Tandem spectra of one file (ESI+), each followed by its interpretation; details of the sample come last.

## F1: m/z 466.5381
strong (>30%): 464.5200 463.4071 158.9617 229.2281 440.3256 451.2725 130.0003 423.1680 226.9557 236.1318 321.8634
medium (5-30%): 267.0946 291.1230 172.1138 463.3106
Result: Tentative composition C32H68N+. A better scan would help confirm this. Observed at 702 s.

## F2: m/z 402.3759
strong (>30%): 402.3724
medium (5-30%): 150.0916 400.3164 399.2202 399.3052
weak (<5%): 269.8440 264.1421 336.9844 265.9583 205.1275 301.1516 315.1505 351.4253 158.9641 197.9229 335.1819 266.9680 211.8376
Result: Tentative composition C27H48NO+. A better scan would help confirm this. Observed at 693 s.

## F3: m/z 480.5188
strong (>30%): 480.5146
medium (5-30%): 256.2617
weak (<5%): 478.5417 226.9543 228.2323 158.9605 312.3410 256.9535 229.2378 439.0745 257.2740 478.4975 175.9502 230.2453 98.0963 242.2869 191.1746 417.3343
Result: Tentative composition C32H66NO+. A better scan would help confirm this. Observed at 744 s.

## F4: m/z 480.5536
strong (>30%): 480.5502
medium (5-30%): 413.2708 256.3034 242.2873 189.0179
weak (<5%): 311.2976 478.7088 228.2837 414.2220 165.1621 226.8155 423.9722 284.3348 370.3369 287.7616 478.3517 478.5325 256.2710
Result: Tentative composition C33H70N+. A better scan would help confirm this. Observed at 617 s.

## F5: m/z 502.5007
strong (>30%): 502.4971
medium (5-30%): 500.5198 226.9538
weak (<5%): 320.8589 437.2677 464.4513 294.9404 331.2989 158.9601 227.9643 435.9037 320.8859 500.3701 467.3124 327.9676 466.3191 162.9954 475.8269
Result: Tentative composition C32H65NNaO+. This ion alone may not settle the call. Observed at 749 s.

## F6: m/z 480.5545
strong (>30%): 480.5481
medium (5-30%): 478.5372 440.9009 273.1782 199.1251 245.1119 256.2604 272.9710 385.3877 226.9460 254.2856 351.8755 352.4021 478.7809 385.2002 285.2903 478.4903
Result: Tentative composition C33H70N+. A better scan would help confirm this. Observed at 710 s.

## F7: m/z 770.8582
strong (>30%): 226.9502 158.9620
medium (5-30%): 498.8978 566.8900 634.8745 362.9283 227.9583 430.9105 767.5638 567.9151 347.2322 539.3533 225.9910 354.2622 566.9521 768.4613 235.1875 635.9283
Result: Likely salt cluster ion: C11H7O18F6Na10+. A better scan would help confirm this. Observed at 686 s.

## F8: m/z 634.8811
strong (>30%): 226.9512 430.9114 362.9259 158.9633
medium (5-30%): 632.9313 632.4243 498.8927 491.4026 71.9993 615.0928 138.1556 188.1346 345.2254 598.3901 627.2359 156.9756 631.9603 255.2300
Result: Likely inorganic or metal-containing ion. A better scan would help confirm this. Observed at 724 s.

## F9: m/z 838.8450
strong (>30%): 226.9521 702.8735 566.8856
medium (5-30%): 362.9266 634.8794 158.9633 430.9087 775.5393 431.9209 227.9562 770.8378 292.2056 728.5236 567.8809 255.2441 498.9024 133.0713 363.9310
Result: Likely salt cluster ion: C12H8O20F6Na11+. A better scan would help confirm this. Observed at 732 s.

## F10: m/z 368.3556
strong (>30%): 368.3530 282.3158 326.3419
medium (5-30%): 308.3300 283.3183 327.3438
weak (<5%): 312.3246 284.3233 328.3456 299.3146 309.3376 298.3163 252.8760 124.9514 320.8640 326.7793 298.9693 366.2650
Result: Ion C23H46NO2+, likely [M+H]+ of C23H45NO2; structure open. Observed at 683 s.
Peak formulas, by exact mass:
  282.3158 = C19H40N+ (C4H6O2 lost)
  308.3300 = C21H42N+ (C2H4O2 lost)
  312.3246 = C20H42NO+ (C3H4O lost)
  326.3419 = C21H44NO+ (C2H2O lost)
  368.3530 = C23H46NO2+ precursor

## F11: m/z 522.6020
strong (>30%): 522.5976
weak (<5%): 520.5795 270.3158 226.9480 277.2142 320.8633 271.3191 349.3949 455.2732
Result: Tentative composition C36H76N+. A better scan would help confirm this. Observed at 595 s.

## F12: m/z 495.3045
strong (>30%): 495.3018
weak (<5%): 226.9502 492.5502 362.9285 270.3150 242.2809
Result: The ion is C29H45NaO3P+. This ion alone may not settle the call. Observed at 618 s.

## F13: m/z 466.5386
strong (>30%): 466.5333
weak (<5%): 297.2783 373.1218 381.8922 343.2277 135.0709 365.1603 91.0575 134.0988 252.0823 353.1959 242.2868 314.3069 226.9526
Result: Tentative composition C32H68N+. A better scan would help confirm this. Observed at 574 s.

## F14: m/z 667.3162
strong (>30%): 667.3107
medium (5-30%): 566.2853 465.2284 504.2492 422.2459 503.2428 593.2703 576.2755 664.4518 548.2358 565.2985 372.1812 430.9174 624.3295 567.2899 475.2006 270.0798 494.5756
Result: Ion C38H43N4O7+, likely [M+H]+ of C38H42N4O7; structure open. A better scan would help confirm this. Observed at 606 s.
Peak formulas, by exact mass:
  372.1812 = C21H26NO5+
  667.3107 = C38H43N4O7+ precursor
Possible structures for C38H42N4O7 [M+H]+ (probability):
  32% C=Cc1c(C)c2cc3nc(c4c5nc(cc6[nH]c(cc1[nH]2)c(C)c6CC)C(C)=C5C(=O)OC4(O)C(=O)OCC)C(CCC(=O)OCC)C3C
  4% COC(=O)CCC1=C(C)C2=NC1=CC1=NC(=Cc3[nH]c(c(=C(C)O)c3C)=CC3=NC(=C2)C(CCC(=O)OC)=C3C)C(C)=C1CCC(=O)OC
  3% CCOC(=O)CC(O)=c1c(C)c2[nH]c1=CC1=NC(=CC3=NC(=CC4=NC(=C2)C(C)=C4CCC(=O)OC)C(CCC(=O)OC)=C3C)C(C)=C1C
  61% not listed

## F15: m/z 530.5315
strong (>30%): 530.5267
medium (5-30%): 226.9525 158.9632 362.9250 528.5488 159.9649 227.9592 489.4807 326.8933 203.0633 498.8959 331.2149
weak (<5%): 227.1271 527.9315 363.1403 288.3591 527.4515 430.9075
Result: Tentative composition C34H69NNaO+. This ion alone may not settle the call. Observed at 743 s.

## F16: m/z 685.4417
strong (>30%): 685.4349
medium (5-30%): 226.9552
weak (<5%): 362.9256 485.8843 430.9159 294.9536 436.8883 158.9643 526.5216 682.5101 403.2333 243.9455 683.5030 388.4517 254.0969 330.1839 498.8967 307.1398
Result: Tentative composition C42H63NaO4P+. This ion alone may not settle the call. Observed at 664 s.

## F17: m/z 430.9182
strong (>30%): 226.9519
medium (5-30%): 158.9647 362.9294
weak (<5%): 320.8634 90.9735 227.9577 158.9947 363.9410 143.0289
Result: Likely inorganic or metal-containing ion. Observed at 743 s.

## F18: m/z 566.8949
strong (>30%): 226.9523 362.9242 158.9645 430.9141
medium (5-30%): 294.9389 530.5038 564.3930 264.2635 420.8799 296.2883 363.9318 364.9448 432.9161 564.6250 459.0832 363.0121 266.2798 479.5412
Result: Likely inorganic or metal-containing ion. Observed at 748 s.

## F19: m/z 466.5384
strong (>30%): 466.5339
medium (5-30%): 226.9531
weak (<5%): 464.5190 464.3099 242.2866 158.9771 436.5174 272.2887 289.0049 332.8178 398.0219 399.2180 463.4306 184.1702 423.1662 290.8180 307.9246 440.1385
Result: Tentative composition C32H68N+. A better scan would help confirm this. Observed at 672 s.

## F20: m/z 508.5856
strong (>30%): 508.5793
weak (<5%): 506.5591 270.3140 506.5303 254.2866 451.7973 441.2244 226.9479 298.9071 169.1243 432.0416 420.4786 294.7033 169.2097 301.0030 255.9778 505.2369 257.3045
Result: Tentative composition C35H74N+. A better scan would help confirm this. Observed at 698 s.

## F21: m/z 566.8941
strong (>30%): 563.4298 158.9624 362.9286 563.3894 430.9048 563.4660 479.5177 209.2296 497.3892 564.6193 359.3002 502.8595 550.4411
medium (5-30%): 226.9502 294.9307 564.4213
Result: Likely inorganic or metal-containing ion. A better scan would help confirm this. Observed at 576 s.

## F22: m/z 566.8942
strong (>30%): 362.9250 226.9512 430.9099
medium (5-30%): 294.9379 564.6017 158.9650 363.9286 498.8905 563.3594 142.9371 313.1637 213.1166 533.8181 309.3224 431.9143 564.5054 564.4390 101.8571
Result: Likely inorganic or metal-containing ion. Observed at 685 s.

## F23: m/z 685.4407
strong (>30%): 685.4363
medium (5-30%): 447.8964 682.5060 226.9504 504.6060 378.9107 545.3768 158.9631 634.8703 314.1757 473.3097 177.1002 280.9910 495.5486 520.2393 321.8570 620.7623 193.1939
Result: The ion is C42H63NaO4P+. This ion alone may not settle the call. Observed at 697 s.

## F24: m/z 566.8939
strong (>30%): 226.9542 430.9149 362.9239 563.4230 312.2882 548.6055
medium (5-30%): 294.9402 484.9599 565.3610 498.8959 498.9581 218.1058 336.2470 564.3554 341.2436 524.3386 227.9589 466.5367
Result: Likely inorganic or metal-containing ion. A better scan would help confirm this. Observed at 613 s.

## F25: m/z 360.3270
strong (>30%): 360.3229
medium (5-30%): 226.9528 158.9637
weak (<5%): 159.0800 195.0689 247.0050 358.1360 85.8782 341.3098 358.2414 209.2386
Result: Tentative composition C22H43NNaO+. This ion alone may not settle the call. Observed at 621 s.

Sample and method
Species: Cyanobacteria
Instrument: maXis
Preparation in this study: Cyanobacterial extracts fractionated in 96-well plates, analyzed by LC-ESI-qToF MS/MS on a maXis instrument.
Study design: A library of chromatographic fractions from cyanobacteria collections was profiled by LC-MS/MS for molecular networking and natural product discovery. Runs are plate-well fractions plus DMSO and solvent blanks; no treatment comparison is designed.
Method: LC-ESI-qToF MS/MS, maXis
Title: Cyanobacteria
MassIVE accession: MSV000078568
